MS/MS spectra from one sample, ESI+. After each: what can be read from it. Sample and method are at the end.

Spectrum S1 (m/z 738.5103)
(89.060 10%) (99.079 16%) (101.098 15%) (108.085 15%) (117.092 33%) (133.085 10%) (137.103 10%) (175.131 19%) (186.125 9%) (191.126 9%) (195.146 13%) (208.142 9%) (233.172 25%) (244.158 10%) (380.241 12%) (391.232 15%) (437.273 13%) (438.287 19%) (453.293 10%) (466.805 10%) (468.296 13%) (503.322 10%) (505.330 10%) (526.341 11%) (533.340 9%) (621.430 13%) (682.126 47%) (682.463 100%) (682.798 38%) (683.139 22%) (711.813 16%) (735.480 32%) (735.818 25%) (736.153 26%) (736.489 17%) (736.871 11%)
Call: By mass alone: 89.060 C4H9O2+. RT = 567 s

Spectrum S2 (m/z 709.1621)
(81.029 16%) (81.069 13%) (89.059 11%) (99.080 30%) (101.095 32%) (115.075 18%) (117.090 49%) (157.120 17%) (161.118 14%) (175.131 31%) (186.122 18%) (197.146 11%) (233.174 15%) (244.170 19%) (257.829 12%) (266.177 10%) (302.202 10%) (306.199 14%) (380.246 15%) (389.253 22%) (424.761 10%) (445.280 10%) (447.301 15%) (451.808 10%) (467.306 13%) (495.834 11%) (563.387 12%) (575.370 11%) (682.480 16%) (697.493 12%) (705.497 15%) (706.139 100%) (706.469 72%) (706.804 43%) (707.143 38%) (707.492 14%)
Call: By mass alone: 115.075 C6H11O2+, 89.059 C4H9O2+. RT = 569 s

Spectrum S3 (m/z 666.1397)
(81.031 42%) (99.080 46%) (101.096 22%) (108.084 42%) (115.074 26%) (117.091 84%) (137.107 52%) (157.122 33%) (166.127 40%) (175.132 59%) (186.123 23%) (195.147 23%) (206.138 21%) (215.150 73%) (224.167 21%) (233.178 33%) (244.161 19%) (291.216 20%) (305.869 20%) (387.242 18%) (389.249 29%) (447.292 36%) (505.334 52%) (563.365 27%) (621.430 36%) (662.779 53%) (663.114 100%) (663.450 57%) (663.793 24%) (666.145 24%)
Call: By mass alone: 137.107 C8H13N2+, 117.091 C6H13O2+, 101.096 C6H13O+. RT = 571 s

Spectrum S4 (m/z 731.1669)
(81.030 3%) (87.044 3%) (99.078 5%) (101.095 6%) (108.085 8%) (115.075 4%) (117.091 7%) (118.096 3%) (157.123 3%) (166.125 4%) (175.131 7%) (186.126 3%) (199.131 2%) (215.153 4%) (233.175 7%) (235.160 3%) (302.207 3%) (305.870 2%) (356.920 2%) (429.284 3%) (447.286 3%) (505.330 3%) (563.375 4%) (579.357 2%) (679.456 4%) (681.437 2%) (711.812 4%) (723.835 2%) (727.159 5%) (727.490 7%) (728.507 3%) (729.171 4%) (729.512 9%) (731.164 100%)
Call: By mass alone: 117.091 C6H13O2+, 87.044 C4H7O2+. RT = 567 s

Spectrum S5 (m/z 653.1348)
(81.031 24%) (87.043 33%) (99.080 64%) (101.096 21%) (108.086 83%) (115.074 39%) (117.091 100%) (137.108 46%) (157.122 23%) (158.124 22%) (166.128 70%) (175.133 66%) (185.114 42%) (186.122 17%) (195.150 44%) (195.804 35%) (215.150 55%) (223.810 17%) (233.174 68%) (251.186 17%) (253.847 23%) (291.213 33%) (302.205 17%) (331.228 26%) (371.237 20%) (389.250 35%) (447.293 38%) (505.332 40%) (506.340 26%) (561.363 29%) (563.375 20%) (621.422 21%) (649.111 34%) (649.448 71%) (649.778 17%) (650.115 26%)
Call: By mass alone: 157.122 C9H17O2+, 137.108 C8H13N2+, 117.091 C6H13O2+, 101.096 C6H13O+, 87.043 C4H7O2+. RT = 569 s

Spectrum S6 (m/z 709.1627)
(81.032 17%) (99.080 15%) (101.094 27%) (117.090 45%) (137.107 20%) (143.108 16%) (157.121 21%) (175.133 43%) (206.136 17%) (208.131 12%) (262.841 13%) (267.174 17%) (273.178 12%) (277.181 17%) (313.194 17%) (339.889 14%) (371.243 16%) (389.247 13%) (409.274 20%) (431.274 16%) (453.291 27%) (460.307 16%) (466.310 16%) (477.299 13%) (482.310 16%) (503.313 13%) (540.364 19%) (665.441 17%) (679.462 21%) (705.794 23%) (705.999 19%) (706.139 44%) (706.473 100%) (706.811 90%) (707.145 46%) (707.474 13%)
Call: By mass alone: 137.107 C8H13N2+, 99.080 C6H11O+. RT = 570 s

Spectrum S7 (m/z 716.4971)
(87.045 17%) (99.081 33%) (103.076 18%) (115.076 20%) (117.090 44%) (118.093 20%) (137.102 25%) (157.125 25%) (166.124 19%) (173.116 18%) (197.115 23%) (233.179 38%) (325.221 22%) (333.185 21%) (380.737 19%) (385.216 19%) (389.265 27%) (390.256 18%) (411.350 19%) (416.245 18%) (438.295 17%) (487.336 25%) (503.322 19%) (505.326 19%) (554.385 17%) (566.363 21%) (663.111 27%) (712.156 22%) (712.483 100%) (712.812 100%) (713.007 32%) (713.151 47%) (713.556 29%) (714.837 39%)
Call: By mass alone: 103.076 C5H11O2+, 99.081 C6H11O+. RT = 568 s

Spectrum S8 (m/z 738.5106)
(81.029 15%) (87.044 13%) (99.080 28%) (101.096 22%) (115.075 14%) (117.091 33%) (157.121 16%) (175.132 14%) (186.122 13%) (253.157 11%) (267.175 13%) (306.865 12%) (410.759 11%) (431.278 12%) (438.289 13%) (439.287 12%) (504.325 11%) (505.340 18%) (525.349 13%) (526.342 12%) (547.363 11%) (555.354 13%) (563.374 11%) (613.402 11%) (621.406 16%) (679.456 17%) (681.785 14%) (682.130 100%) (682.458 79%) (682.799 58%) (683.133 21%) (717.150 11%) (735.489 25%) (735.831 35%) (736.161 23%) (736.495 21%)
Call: By mass alone: 117.091 C6H13O2+, 115.075 C6H11O2+, 101.096 C6H13O+, 99.080 C6H11O+, 87.044 C4H7O2+. RT = 571 s
